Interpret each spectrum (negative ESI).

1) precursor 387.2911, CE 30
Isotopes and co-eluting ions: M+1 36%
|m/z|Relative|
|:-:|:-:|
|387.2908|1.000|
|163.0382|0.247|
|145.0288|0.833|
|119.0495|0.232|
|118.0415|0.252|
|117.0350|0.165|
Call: [M-H]- of C25H40O3; probably Hexadecyl 3-(4-hydroxyphenyl)prop-2-enoate, CCCCCCCCCCCCCCCCOC(=O)C=Cc1ccc(O)cc1 or a near isomer. Class: Cinnamic acids and derivatives. (p = 0.73). Retention 558 s.
Ranked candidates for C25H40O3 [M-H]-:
- 73% Hexadecyl 3-(4-hydroxyphenyl)prop-2-enoate, CCCCCCCCCCCCCCCCOC(=O)C=Cc1ccc(O)cc1
- 3% octyl 3-(4-octoxyphenyl)prop-2-enoate, CCCCCCCCOC(=O)C=Cc1ccc(OCCCCCCCC)cc1
- 24% not listed

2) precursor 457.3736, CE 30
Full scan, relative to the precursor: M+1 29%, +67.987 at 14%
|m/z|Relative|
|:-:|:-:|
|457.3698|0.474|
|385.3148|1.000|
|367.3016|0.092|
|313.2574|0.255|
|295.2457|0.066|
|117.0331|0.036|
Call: Ranked ion formulas (unconfirmed): C27H53O3S- (78% of fragment height). Retention 567 s.

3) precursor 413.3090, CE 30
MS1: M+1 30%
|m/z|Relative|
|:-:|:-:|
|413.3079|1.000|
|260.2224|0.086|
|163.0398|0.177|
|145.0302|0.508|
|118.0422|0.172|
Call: C27H41O3-; most likely C27H42O3 as [M-H]-. No structure assigned. This scan alone may not settle the call. (p = 0.86). Retention 582 s.
Ranked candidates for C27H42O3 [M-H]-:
- 31% [(Z)-octadec-9-enyl] (E)-3-(4-hydroxyphenyl)prop-2-enoate, CCCCCCCCC=CCCCCCCCCOC(=O)C=Cc1ccc(O)cc1
- 69% not listed

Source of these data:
Species: Ipomoea batatas
Acquired on: Shimadzu LCMS-9030
Extract: 80% methanol
Method: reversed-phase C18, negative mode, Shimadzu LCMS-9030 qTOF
Strain: Blesbok
Material: leaves
Sample metadata: sample source: leaves Biological Replication; chromatography: Reversed phase; Shim pack Velox C18 (100 x 2.1 mm, 2.7 um)
Title: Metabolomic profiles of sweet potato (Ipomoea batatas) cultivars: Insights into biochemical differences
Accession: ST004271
